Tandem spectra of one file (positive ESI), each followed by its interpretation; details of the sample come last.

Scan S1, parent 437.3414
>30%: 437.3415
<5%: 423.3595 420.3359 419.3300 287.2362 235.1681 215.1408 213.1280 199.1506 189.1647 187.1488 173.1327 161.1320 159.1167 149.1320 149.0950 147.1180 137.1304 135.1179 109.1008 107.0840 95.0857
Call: Likely formula C30H44O2 ([M+H]+, ion C30H45O2+). Confidence 0.76. Observed at 8.9 min.
Possible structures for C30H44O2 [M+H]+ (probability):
0.07 CC1CCC2(C)CCC3(C)C(=CC(=O)C4C5(C)C=CC(=O)C(C)(C)C5CCC43C)C2C1C (in silico)
0.05 CC1(C)CCC2(C)CCC3(C)C(=CC(=O)C4C5(C)C=CC(=O)C(C)(C)C5CCC43C)C2C1 (in silico)
0.88 something else

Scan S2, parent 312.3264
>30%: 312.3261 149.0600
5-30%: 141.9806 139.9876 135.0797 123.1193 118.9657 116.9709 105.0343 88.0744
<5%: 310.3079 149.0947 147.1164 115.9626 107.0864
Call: Composition C20H42NO+; not identified further. A better scan would help confirm this. Some main peaks are unassigned, so the spectrum may be mixed. Observed at 8.9 min.

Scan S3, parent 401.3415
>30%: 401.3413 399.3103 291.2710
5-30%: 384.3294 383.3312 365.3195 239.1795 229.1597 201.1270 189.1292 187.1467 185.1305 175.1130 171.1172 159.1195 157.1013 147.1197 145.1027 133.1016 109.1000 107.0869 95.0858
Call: Composition C27H45O2+; not identified further. Confidence 0.92. Observed at 9.0 min.
Possible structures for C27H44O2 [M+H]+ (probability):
0.26 7-Oxocholesterol, CC(C)CCCC(C)C1CCC2C3C(=O)C=C4CC(O)CCC4(C)C3CCC12C
0.09 alfacalcidol, C=C1C(=CC=C2CCCC3(C)C2CCC3C(C)CCCC(C)C)CC(O)CC1O
0.03 CC(C)CCCC(C)C1CCC2C3CCC45OC4C(=O)CCC5(C)C3CCC12C
0.62 something else

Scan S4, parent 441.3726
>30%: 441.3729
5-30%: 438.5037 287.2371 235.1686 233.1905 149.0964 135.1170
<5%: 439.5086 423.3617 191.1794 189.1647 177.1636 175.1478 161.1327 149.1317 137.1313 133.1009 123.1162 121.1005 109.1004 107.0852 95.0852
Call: Likely 11-oxo-alpha-amyrin, CC1CCC2(C)CCC3(C)C(=CC(=O)C4C5(C)CCC(O)C(C)(C)C5CCC43C)C2C1C (C30H48O2, [M+H]+). Likely class: Prenol lipids. Confidence 0.71. Observed at 9.0 min.
Possible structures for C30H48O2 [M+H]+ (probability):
0.71 11-oxo-alpha-amyrin, CC1CCC2(C)CCC3(C)C(=CC(=O)C4C5(C)CCC(O)C(C)(C)C5CCC43C)C2C1C
0.16 11-oxo-beta-amyrin, CC1(C)CCC2(C)CCC3(C)C(=CC(=O)C4C5(C)CCC(O)C(C)(C)C5CCC43C)C2C1
0.13 something else

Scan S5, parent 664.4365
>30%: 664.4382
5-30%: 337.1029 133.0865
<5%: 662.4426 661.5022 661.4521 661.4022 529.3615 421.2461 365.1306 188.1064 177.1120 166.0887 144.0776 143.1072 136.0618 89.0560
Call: Best ion formula, uncertain: C30H66NO12S+. This spectrum alone may not be enough to confirm it. Confidence 0.55. Observed at 9.0 min.

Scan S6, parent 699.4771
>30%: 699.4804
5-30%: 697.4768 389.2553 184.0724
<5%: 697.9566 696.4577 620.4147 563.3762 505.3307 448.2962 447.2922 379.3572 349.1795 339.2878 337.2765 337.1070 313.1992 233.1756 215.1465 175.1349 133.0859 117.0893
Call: Best ion formula, uncertain: C38H69NO8P+. The selected precursor is its M+1 isotope peak. Confidence 0.51. Observed at 9.1 min.

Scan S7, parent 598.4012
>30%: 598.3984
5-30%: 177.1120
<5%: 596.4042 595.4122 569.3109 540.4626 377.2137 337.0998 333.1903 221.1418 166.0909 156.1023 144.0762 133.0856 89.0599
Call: By mass alone: 144.0762 C5H10N3O2+, 89.0599 C4H9O2+. Often a marker: 89.0599 (polyethylene glycol unit); isomers are possible. Observed at 9.1 min.

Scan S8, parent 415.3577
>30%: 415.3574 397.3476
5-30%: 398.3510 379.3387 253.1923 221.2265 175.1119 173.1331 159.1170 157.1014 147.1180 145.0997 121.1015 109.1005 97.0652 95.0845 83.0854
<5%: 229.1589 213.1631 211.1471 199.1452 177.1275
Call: Likely formula C28H46O2 ([M+H]+, ion C28H47O2+). A better scan would help confirm this. Confidence 0.77. Observed at 9.2 min.
Possible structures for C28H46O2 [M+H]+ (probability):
0.16 CC(C)C(C)CCC(C)C1CCC2C3C(C=O)=C4CC(O)CCC4(C)C3CCC12C
0.09 CCC(CCCC1CCC2C3C(=O)C=C4CC(O)CCC4(C)C3CCC12C)C(C)C
0.07 CC(CCCC(C)(C)C)C1CCC2C3C(=O)C=C4CC(O)CCC4(C)C3CCC12C
0.06 7-Ketocampesterol, CC(C)C(C)CCC(C)C1CCC2C3C(=O)C=C4CC(O)CCC4(C)C3CCC12C
0.04 C=C1C(O)CC(=CC=C2CCCC3(C)C2CCC3C(C)CCCC(C)(C)C)CC1O
0.58 something else

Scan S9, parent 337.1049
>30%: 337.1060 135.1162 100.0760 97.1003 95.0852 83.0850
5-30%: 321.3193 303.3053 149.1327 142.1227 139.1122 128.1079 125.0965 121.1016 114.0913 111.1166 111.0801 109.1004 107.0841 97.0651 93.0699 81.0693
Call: Candidate ion formulas, none certain: C15H17N2O7+ (score 0.33, explains 87%). By mass alone: 111.1166 C8H15+, 97.1003 C7H13+, 83.0850 C6H11+. Observed at 9.2 min.

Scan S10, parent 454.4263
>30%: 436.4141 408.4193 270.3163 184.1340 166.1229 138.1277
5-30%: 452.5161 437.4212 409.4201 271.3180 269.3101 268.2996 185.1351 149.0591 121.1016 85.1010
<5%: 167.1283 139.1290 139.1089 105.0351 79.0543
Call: Fragment formulas: 436.4141 C28H54NO2+, 408.4193 C27H54NO+, 270.3163 C18H40N+, 184.1340 C10H18NO2+, 166.1229 C10H16NO+, 138.1277 C9H16N+. Tentatively 10-(octadecylamino)-10-oxodecanoic acid, CCCCCCCCCCCCCCCCCCNC(=O)CCCCCCCCC(=O)O or a related isomer (C28H55NO3, [M+H]+). Likely class: Fatty Acyls. Confidence 0.69. Observed at 9.2 min.
Possible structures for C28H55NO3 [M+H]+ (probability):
0.69 10-(octadecylamino)-10-oxodecanoic acid, CCCCCCCCCCCCCCCCCCNC(=O)CCCCCCCCC(=O)O
0.31 something else

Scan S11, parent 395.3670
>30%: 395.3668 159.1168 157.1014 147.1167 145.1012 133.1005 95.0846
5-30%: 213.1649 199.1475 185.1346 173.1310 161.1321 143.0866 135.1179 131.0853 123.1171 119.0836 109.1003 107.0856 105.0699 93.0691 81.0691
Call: Best ion formula, uncertain: C29H47+. Confidence 0.88. Observed at 9.2 min.
Possible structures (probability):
0.19 Ikshusterol, CCC(CCC(C)C1CCC2C3C(O)C=C4CC(O)CCC4(C)C3CCC12C)C(C)C as [M+H-2H2O]+
0.04 Stigmast-4-ene-3,6-diol, CCC(CCC(C)C1CCC2C3CC(O)C4=CC(O)CCC4(C)C3CCC12C)C(C)C as [M+H-2H2O]+
0.04 CCC(CCC(C)C1CCC2C3C=CC4=CC=CCC4(C)C3CCC12C)C(C)C as [M+H]+
0.73 something else

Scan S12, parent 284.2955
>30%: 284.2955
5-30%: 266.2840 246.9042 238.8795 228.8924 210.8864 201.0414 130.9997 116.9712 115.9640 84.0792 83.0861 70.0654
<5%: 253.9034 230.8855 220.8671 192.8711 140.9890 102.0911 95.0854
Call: Likely formula C18H37NO ([M+H]+, ion C18H38NO+). Observed at 9.3 min.

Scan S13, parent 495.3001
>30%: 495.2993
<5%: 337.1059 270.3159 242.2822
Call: Composition C29H45NaO3P+; not identified further. Another ion of the same compound would help confirm this. Observed at 9.3 min.

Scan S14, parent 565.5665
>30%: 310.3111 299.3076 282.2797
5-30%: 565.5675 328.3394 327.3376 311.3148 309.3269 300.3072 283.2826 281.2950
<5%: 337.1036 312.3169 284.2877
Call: Main product ions: 327.3376 C20H43N2O+, 310.3111 C20H40NO+, 309.3269 C20H41N2+, 299.3076 C18H39N2O+, 282.2797 C18H36NO+, 281.2950 C18H37N2+. Likely N-[2-(hexadecanoylamino)ethyl]octadecanamide, CCCCCCCCCCCCCCCCCC(=O)NCCNC(=O)CCCCCCCCCCCCCCC or a close isomer (C36H72N2O2, [M+H]+). Likely class: Fatty Acyls. Confidence 0.73. Observed at 9.4 min.
Possible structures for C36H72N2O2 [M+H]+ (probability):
0.73 N-[2-(hexadecanoylamino)ethyl]octadecanamide, CCCCCCCCCCCCCCCCCC(=O)NCCNC(=O)CCCCCCCCCCCCCCC
0.27 something else

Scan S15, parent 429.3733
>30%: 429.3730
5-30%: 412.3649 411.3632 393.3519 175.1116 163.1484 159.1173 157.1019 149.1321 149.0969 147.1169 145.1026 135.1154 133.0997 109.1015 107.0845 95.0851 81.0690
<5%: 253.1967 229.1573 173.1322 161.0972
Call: Assigned ions: 411.3632 C29H47O+, 393.3519 C29H45+, 175.1116 C12H15O+, 159.1173 C12H15+. Tentatively CCC(CCC(C)C1CCC2C3C(=O)C=C4CC(O)CCC4(C)C3CCC12C)C(C)C or a related isomer (C29H48O2, [M+H]+). Confidence 0.50. Observed at 9.4 min.
Possible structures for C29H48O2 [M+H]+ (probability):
0.24 CCC(CCC(C)C1CCC2C3C(=O)C=C4CC(O)CCC4(C)C3CCC12C)C(C)C
0.10 6alpha-hydroxystigmast-4-en-3-one, CCC(CCC(C)C1CCC2C3CC(O)C4=CC(=O)CCC4(C)C3CCC12C)C(C)C
0.05 CCC(CCC(C)C1CCC2C3C(C=O)=C4CC(O)CCC4(C)C3CCC12C)C(C)C
0.61 something else

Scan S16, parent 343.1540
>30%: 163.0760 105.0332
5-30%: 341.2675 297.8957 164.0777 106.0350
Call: [M+H]+ of C20H22O5; best candidate, uncertain: Di(propylene glycol) dibenzoate, CC(COCC(C)OC(=O)c1ccccc1)OC(=O)c1ccccc1. Confidence 0.60. Observed at 9.6 min.
Possible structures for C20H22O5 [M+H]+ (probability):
0.60 Di(propylene glycol) dibenzoate, CC(COCC(C)OC(=O)c1ccccc1)OC(=O)c1ccccc1
0.11 2-(2-benzoyloxypropoxy)propyl benzoate, CC(COC(=O)c1ccccc1)OCC(C)OC(=O)c1ccccc1
0.10 3-(3-benzoyloxypropoxy)propyl benzoate, O=C(OCCCOCCCOC(=O)c1ccccc1)c1ccccc1
0.09 2-(1-benzoyloxypropan-2-yloxy)propyl benzoate, CC(COC(=O)c1ccccc1)OC(C)COC(=O)c1ccccc1
0.10 something else

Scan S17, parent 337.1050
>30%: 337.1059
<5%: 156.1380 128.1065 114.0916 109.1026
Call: Best ion formula, uncertain: C18H18NaO5+. A better scan would help confirm this. Observed at 9.6 min.

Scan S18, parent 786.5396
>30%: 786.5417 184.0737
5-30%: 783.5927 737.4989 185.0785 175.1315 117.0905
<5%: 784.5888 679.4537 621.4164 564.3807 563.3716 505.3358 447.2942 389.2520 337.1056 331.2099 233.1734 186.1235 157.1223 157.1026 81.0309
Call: Best ion formula, uncertain: C44H78NNaO7P+. Another ion of the same compound would help confirm this. Confidence 0.72. Observed at 9.6 min.

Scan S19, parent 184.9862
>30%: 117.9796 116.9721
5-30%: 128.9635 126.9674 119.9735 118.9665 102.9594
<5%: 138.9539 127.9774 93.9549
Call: Reads as inorganic or metal-containing ion. Confidence 0.80. Observed at 10.0 min.

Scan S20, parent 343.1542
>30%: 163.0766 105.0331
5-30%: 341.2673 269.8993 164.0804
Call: [M+H]+ of C20H22O5; best candidate, uncertain: Di(propylene glycol) dibenzoate, CC(COCC(C)OC(=O)c1ccccc1)OC(=O)c1ccccc1. Confidence 0.54. Observed at 10.1 min.
Possible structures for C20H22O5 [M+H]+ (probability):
0.54 Di(propylene glycol) dibenzoate, CC(COCC(C)OC(=O)c1ccccc1)OC(=O)c1ccccc1
0.17 3-(3-benzoyloxypropoxy)propyl benzoate, O=C(OCCCOCCCOC(=O)c1ccccc1)c1ccccc1
0.11 2-(2-benzoyloxypropoxy)propyl benzoate, CC(COC(=O)c1ccccc1)OCC(C)OC(=O)c1ccccc1
0.07 3-(2-benzoyloxypropoxy)propyl benzoate, CC(COCCCOC(=O)c1ccccc1)OC(=O)c1ccccc1
0.11 something else

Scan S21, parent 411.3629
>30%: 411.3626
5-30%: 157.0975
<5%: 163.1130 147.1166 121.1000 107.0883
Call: Composition C29H47O+; not identified further. A better scan would help confirm this. Observed at 10.2 min.

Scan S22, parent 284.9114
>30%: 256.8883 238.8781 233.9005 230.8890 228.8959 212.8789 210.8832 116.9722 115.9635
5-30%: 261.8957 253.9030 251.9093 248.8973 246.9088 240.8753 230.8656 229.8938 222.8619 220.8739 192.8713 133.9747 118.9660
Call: Reads as inorganic or metal-containing ion. Confidence 0.80. Observed at 10.2 min.

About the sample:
Source: Homo sapiens
Mass spectrometer: maXis
Preparation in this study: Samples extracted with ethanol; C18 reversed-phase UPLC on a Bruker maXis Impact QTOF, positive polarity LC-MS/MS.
Clinical group: healthy late preterm infant
Method: C18 RP-UPLC maXis Impact positive mode
Material: oral cavity swab
Keywords: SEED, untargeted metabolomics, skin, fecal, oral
